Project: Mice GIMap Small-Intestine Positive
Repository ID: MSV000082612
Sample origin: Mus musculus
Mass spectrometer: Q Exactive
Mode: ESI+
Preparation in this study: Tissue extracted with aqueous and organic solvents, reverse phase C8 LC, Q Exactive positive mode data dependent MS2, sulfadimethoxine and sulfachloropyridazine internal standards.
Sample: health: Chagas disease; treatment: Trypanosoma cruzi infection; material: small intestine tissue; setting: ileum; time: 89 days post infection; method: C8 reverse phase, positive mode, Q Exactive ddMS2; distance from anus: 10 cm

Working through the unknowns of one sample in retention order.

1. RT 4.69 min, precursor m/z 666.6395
55.0546 / 1652 <C4H7+> | 56.0498 / 1046 <C3H6N+> | 57.0701 / 1165 <C4H9+> | 59.0495 / 1901 <C3H7O+> | 60.0447 / 10000 <C2H6NO+>
67.0544 / 1575 <C5H7+> | 69.0701 / 1534 <C5H9+> | 71.0854 / 329 | 79.0543 / 562 <C6H7+> | 81.0698 / 1556 <C6H9+>
82.0653 / 647 <C5H8N+> | 83.0855 / 1581 <C6H11+> | 93.0700 / 397 | 95.0857 / 1273 <C7H11+> | 96.0806 / 457 <C6H10N+>
97.1012 / 537 <C7H13+> | 107.0855 / 326 | 109.1008 / 363 | 252.2691 / 356 | 264.2685 / 3369 <C18H34N+>
265.2515 / 469 | 282.2792 / 4128 <C18H36NO+> | 300.2895 / 2295 <C18H38NO2+> | 318.3015 / 1082 <C18H40NO3+> | 551.7127 / 309
648.6296 / 5200 <C42H82NO3+ (H2O lost)> | 655.5662 / 307 | 666.6398 / 493 <C42H84NO4+ precursor>
Assignment: Tentatively the lipid Cer 42:1;O3 (C42H83NO4, [M+H]+).

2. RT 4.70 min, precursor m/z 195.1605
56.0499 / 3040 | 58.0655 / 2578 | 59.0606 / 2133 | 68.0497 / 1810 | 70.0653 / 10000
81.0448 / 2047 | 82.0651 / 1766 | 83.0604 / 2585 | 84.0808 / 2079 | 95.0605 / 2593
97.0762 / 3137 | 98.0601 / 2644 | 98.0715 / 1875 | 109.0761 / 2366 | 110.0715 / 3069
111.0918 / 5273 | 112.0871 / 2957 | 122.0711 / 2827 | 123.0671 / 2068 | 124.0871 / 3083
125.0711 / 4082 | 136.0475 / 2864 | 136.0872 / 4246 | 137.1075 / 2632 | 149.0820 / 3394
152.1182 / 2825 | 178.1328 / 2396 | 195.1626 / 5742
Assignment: Losses from the precursor: C3H9N to 136.0872. Candidate ion formulas, none certain: C10H19N4+, score 0.89. Top candidate: [M+H]+ of C10H18N4. If C10H19N4+: main product ions: 152.1182 C8H14N3+, 137.1075 C8H13N2+, 136.0872 C7H10N3+, 124.0871 C6H10N3+, 123.0671 C5H7N4+, 122.0711 C6H8N3+, 112.0871 C5H10N3+, 111.0918 C6H11N2+, 110.0715 C5H8N3+, 109.0761 C6H9N2+, 98.0715 C4H8N3+, 97.0762 C5H9N2+, 95.0605 C5H7N2+, 84.0808 C5H10N+, 83.0604 C4H7N2+, 82.0651 C5H8N+, 81.0448 C4H5N2+, 70.0653 C4H8N+, 68.0497 C4H6N+, 59.0606 C2H7N2+, 58.0655 C3H8N+, 56.0499 C3H6N+.

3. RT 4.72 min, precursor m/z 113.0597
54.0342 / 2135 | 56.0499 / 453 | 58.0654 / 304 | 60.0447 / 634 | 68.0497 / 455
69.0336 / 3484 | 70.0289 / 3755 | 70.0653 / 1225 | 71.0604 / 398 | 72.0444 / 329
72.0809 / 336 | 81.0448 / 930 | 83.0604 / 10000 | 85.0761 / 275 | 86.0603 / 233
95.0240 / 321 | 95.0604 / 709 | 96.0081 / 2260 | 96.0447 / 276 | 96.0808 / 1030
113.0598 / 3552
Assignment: Small ions: 83.0604 C4H7N2+, 81.0448 C4H5N2+, 70.0289 C3H4NO+, 69.0336 C4H5O+, 54.0342 C3H4N+.

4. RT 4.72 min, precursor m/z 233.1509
56.0498 / 2139 <C3H6N+> | 59.0607 / 1592 <C2H7N2+> | 68.0495 / 1871 <C4H6N+> | 70.0654 / 1262 <C4H8N+> | 81.0448 / 1451 <C4H5N2+>
95.0604 / 1941 <C5H7N2+> | 97.0761 / 1442 <C5H9N2+> | 109.0761 / 2437 <C6H9N2+> | 110.0713 / 3406 <C5H8N3+> | 112.0870 / 2742 <C5H10N3+>
122.0712 / 2356 <C6H8N3+> | 124.0868 / 2910 <C6H10N3+> | 125.0823 / 1289 <C5H9N4+> | 134.0714 / 1554 <C7H8N3+ (C4H9N3 lost)> | 136.0863 / 2267 <C7H10N3+ (C4H7N3 lost)>
137.0820 / 1180 <C6H9N4+ (C5H8N2 lost)> | 148.0872 / 1185 <C8H10N3+ (C3H7N3 lost)> | 149.0825 / 2549 <C7H9N4+ (C4H8N2 lost)> | 150.1026 / 2739 <C8H12N3+ (C3H5N3 lost)> | 151.0980 / 3059 <C7H11N4+ (C4H6N2 lost)>
153.1137 / 1310 <C7H13N4+ (C4H4N2 lost)> | 163.0977 / 1239 <C8H11N4+ (C3H6N2 lost)> | 175.0976 / 2537 <C9H11N4+ (C2H6N2 lost)> | 190.1088 / 2183 <C9H12N5+ (C2H5N lost)> | 191.1297 / 1279 <C10H15N4+ (CH2N2 lost)>
192.1248 / 1891 <C9H14N5+ (C2H3N lost)> | 216.1248 / 1693 <C11H14N5+ (NH3 lost)> | 233.1518 / 10000 <C11H17N6+ precursor>
Assignment: Tentative composition C11H17N6+. This scan alone may not settle the call.

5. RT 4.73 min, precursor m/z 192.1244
56.0498 / 1532 <C3H6N+> | 59.0606 / 1114 <C2H7N2+> | 68.0497 / 1768 <C4H6N+> | 69.0449 / 922 <C3H5N2+> | 81.0449 / 1353 <C4H5N2+>
83.0604 / 1379 <C4H7N2+> | 95.0605 / 1212 <C5H7N2+ (C4H7N3 lost)> | 105.0700 / 1978 | 108.0557 / 1337 <C5H6N3+ (C4H8N2 lost)> | 109.0762 / 2632 <C6H9N2+ (C3H5N3 lost)>
110.0714 / 4846 <C5H8N3+ (C4H6N2 lost)> | 111.0793 / 2559 | 112.0870 / 2537 <C5H10N3+ (C4H4N2 lost)> | 118.0650 / 877 | 120.0808 / 3374
122.0715 / 1159 <C6H8N3+ (C3H6N2 lost)> | 124.0871 / 1963 <C6H10N3+ (C3H4N2 lost)> | 134.0714 / 1783 <C7H8N3+ (C2H6N2 lost)> | 137.0823 / 860 <C6H9N4+ (C3H5N lost)> | 146.0602 / 3440
146.0965 / 7861 | 149.0821 / 2603 <C7H9N4+ (C2H5N lost)> | 150.1029 / 2695 <C8H12N3+ (CH2N2 lost)> | 151.0979 / 4482 <C7H11N4+ (C2H3N lost)> | 152.1057 / 1555 <C7H12N4+•>
165.1137 / 1173 <C8H13N4+ (HCN lost)> | 175.0979 / 2554 <C9H11N4+ (NH3 lost)> | 192.1248 / 10000 <C9H14N5+ precursor>
Assignment: Tentative composition C9H14N5+.

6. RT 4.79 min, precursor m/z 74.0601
56.0498 / 4333 <C3H6N+ (H2O lost)> | 57.0338 / 768 <C3H5O+ (NH3 lost)> | 57.0702 / 130 | 74.0601 / 10000 <C3H8NO+ precursor>
Assignment: [M+H]+ of C3H7NO; best candidate, uncertain: Aminoacetone, CC(=O)CN.
Possible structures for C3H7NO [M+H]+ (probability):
  52% Aminoacetone, CC(=O)CN
  48% something else

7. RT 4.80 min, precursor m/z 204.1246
56.0498 / 1486 <C3H6N+> | 68.0497 / 1158 <C4H6N+> | 81.0447 / 1700 <C4H5N2+> | 83.0604 / 1068 <C4H7N2+> | 84.0444 / 1813
85.0284 / 2764 | 95.0604 / 2112 <C5H7N2+> | 97.0762 / 1167 <C5H9N2+> | 109.0760 / 966 <C6H9N2+ (C4H5N3 lost)> | 110.0712 / 1456 <C5H8N3+ (C5H6N2 lost)>
120.0557 / 1020 <C6H6N3+ (C4H8N2 lost)> | 121.0761 / 1345 <C7H9N2+ (C3H5N3 lost)> | 122.0713 / 3477 <C6H8N3+ (C4H6N2 lost)> | 123.0793 / 852 <C6H9N3+•> | 124.0872 / 1844 <C6H10N3+ (C4H4N2 lost)>
126.0549 / 1855 | 134.0712 / 835 <C7H8N3+ (C3H6N2 lost)> | 136.0869 / 2361 <C7H10N3+ (C3H4N2 lost)> | 138.0550 / 1975 | 146.0711 / 1053 <C8H8N3+ (C2H6N2 lost)>
149.0821 / 916 <C7H9N4+ (C3H5N lost)> | 161.0818 / 1702 <C8H9N4+ (C2H5N lost)> | 162.1020 / 1843 <C9H12N3+ (CH2N2 lost)> | 163.0978 / 4734 <C8H11N4+ (C2H3N lost)> | 164.1055 / 1295 <C8H12N4+•>
177.1135 / 1322 | 187.0981 / 1926 <C10H11N4+ (NH3 lost)> | 204.1243 / 10000 <C10H14N5+ precursor>
Assignment: Tentative composition C10H14N5+.

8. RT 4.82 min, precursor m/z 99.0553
54.0342 / 155 <C3H4N+ (CH3NO lost)> | 55.0545 / 181 | 56.0498 / 2351 <C3H6N+ (HNCO lost)> | 57.0451 / 550 <C2H5N2+ (C2H2O lost)> | 58.0291 / 1561 <C2H4NO+ (C2H3N lost)>
58.0654 / 1107 | 67.0418 / 82 | 68.0497 / 81 | 69.0449 / 69 | 70.0653 / 171
71.0605 / 327 <C3H7N2+ (CO lost)> | 72.0445 / 887 <C3H6NO+ (HCN lost)> | 72.0808 / 81 | 80.0496 / 74 | 81.0447 / 400 <C4H5N2+ (H2O lost)>
82.0288 / 203 <C4H4NO+ (NH3 lost)> | 82.0652 / 3206 | 99.0554 / 10000 <C4H7N2O+ precursor>
Assignment: Ion formula C4H7N2O+; adduct and structure open.

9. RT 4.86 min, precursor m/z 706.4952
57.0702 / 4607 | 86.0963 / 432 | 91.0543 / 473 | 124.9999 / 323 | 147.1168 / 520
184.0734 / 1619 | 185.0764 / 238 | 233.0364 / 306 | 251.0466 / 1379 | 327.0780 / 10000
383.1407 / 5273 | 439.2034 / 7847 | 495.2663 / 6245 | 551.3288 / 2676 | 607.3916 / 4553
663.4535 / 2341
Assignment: Small ions: 147.1168 C11H15+, 57.0702 C4H9+.

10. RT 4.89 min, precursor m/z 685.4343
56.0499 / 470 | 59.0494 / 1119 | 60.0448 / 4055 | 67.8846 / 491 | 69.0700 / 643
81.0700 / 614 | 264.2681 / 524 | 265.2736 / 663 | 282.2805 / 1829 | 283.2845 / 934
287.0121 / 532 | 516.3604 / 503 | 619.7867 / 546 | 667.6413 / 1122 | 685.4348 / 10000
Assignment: Ion formula C42H63NaO4P+; adduct and structure open. This ion alone may not settle the call.

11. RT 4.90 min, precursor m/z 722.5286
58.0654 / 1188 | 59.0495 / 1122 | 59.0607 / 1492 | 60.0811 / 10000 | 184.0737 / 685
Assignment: Small ions: 60.0811 C3H10N+, 59.0607 C2H7N2+, 59.0495 C3H7O+, 58.0654 C3H8N+.

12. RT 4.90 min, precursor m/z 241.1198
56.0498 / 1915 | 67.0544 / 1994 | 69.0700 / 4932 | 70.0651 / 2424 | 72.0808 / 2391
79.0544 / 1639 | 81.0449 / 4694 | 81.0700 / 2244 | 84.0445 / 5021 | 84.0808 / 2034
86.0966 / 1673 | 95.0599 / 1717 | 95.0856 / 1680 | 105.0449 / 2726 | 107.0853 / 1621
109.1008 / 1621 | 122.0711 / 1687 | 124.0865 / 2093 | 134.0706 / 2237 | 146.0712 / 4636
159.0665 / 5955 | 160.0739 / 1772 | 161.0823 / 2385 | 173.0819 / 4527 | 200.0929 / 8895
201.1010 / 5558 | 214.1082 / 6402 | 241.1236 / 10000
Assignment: Losses from the precursor: HCN to 214.1082. Candidate ion formulas, none certain: C12H13N6+, score 0.59. If C12H13N6+: fragments: 214.1082 C11H12N5+, 200.0929 C10H10N5+, 173.0819 C9H9N4+, 161.0823 C8H9N4+, 159.0665 C8H7N4+, 146.0712 C8H8N3+, 134.0706 C7H8N3+, 124.0865 C6H10N3+, 122.0711 C6H8N3+, 107.0853 C8H11+, 105.0449 C6H5N2+, 95.0599 C5H7N2+, 81.0700 C6H9+, 81.0449 C4H5N2+, 79.0544 C6H7+, 70.0651 C4H8N+, 69.0700 C5H9+, 67.0544 C5H7+, 56.0498 C3H6N+.

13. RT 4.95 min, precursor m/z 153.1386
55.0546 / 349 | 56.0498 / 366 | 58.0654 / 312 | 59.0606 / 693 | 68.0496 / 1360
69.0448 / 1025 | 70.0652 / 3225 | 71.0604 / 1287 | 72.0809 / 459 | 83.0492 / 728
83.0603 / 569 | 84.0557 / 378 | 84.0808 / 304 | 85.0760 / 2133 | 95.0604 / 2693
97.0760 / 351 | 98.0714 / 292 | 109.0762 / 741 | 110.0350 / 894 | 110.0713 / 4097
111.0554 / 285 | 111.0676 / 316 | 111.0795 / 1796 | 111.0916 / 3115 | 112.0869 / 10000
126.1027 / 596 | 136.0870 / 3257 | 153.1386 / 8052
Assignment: Tentative composition C9H17N2+.

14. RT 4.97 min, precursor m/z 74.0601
56.0498 / 4214 <C3H6N+ (H2O lost)> | 57.0338 / 801 <C3H5O+ (NH3 lost)> | 57.0702 / 114 | 74.0601 / 10000 <C3H8NO+ precursor>
Assignment: [M+H]+ of C3H7NO; best candidate, uncertain: Aminoacetone, CC(=O)CN.
Possible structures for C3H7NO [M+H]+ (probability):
  52% Aminoacetone, CC(=O)CN
  48% something else

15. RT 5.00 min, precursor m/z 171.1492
55.0546 / 2015 <C4H7+> | 56.0498 / 537 <C3H6N+> | 59.0608 / 308 | 69.0701 / 308 | 70.0653 / 503 <C4H8N+>
72.0445 / 9365 <C3H6NO+ (C6H13N lost)> | 72.0809 / 1315 <C4H10N+ (C5H9NO lost)> | 83.0856 / 2429 <C6H11+ (C3H8N2O lost)> | 84.0445 / 7256 <C4H6NO+ (C5H13N lost)> | 84.0808 / 292
85.0761 / 286 | 86.0601 / 290 | 86.0965 / 1134 <C5H12N+ (C4H7NO lost)> | 89.0710 / 8682 <C3H9N2O+ (C6H10 lost)> | 92.0497 / 251
93.0577 / 316 | 94.0605 / 268 | 98.0602 / 236 | 110.0713 / 353 | 111.0919 / 555 <C6H11N2+ (C3H8O lost)>
113.1074 / 857 <C6H13N2+ (C3H6O lost)> | 125.0902 / 263 | 126.0549 / 313 | 126.0920 / 245 | 130.0500 / 5142
144.0565 / 206 | 154.1339 / 600 | 171.1492 / 10000 <C9H19N2O+ precursor>
Assignment: Tentative composition C9H19N2O+.

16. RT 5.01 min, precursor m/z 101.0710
56.0498 / 647 <C3H6N+ (CH3NO lost)> | 57.0450 / 242 | 58.0655 / 359 | 59.0607 / 10000 <C2H7N2+ (C2H2O lost)> | 60.0447 / 579 <C2H6NO+ (C2H3N lost)>
84.0809 / 231 | 101.0711 / 856 <C4H9N2O+ precursor>
Assignment: C4H9N2O+; most likely C4H8N2O as [M+H]+. No structure assigned.

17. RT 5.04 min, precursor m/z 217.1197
54.0343 / 868 <C3H4N+> | 56.0499 / 702 <C3H6N+> | 68.0498 / 907 <C4H6N+> | 72.0809 / 877 <C4H10N+> | 81.0448 / 1957 <C4H5N2+>
93.0447 / 1058 <C5H5N2+> | 95.0605 / 947 <C5H7N2+> | 107.0606 / 1144 <C6H7N2+> | 108.0558 / 1010 <C5H6N3+> | 110.0714 / 1664 <C5H8N3+>
111.0791 / 742 | 122.0716 / 1197 <C6H8N3+ (C4H5N3 lost)> | 134.0714 / 3228 <C7H8N3+ (C3H5N3 lost)> | 135.0668 / 2944 <C6H7N4+ (C4H6N2 lost)> | 136.0748 / 1569 <C6H8N4+•>
137.0824 / 1409 <C6H9N4+ (C4H4N2 lost)> | 148.0866 / 1010 <C8H10N3+ (C2H3N3 lost)> | 149.0822 / 2467 <C7H9N4+ (C3H4N2 lost)> | 151.0984 / 755 <C7H11N4+ (C3H2N2 lost)> | 159.0660 / 973 <C8H7N4+ (C2H6N2 lost)>
160.0746 / 646 <C8H8N4+•> | 161.0824 / 724 <C8H9N4+ (C2H4N2 lost)> | 175.0978 / 3496 <C9H11N4+ (CH2N2 lost)> | 176.0929 / 3799 <C8H10N5+ (C2H3N lost)> | 177.1008 / 2849 <C8H11N5+•>
190.1094 / 887 <C9H12N5+ (HCN lost)> | 200.0934 / 975 <C10H10N5+ (NH3 lost)> | 217.1207 / 10000 <C10H13N6+ precursor>
Assignment: Tentative composition C10H13N6+.

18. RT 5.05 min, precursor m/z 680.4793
57.0703 / 3135 <C4H9+> | 91.0544 / 696 <C7H7+> | 154.0213 / 588 | 237.0022 / 633 | 251.0466 / 914 <C12H12O4P+>
282.2809 / 706 | 324.0664 / 622 | 327.0776 / 10000 <C18H16O4P+> | 383.1407 / 4236 <C22H24O4P+> | 439.2032 / 7598 <C26H32O4P+>
495.2696 / 5879 | 526.5106 / 685 | 551.3286 / 1176 <C34H48O4P+> | 607.3904 / 5015 <C38H56O4P+ (C4H11N lost)> | 663.4510 / 2927
Assignment: [M+NH4]+ of C42H63O4P, probably Tris(2,4-di-tert-butylphenyl)phosphate, CC(C)(C)c1ccc(OP(=O)(Oc2ccc(C(C)(C)C)cc2C(C)(C)C)Oc2ccc(C(C)(C)C)cc2C(C)(C)C)c(C(C)(C)C)c1.
Possible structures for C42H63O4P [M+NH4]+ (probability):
  70% Tris(2,4-di-tert-butylphenyl)phosphate, CC(C)(C)c1ccc(OP(=O)(Oc2ccc(C(C)(C)C)cc2C(C)(C)C)Oc2ccc(C(C)(C)C)cc2C(C)(C)C)c(C(C)(C)C)c1
  30% something else

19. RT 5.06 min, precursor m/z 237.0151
55.0545 / 278 | 61.0109 / 5767 <C2H5S+> | 67.0544 / 145 | 70.0652 / 161 | 81.0699 / 291
86.0059 / 2147 <C3H4NS+> | 93.0698 / 361 | 97.0762 / 245 | 110.0714 / 164 | 111.0916 / 273
112.0870 / 323 | 138.1026 / 269 | 151.0978 / 239 | 152.0165 / 4177 <C7H6NOS+ (C3H3NS lost)> | 164.0166 / 285 <C8H6NOS+ (C2H3NS lost)>
177.0118 / 7051 <C8H5N2OS+ (C2H4S lost)> | 191.0277 / 748 <C9H7N2OS+ (CH2S lost)> | 193.9732 / 664 | 195.0220 / 261 | 196.0065 / 389
237.0154 / 10000 <C10H9N2OS2+ precursor>
Assignment: [M+H]+ of C10H8N2OS2; best candidate, uncertain: 2-(4,5-dihydro-1,3-thiazol-2-yl)-1,3-benzothiazol-6-ol, Oc1ccc2nc(C3=NCCS3)sc2c1. Class: Benzothiazoles.
Possible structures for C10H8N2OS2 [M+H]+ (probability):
  53% 2-(4,5-dihydro-1,3-thiazol-2-yl)-1,3-benzothiazol-6-ol, Oc1ccc2nc(C3=NCCS3)sc2c1
  47% something else
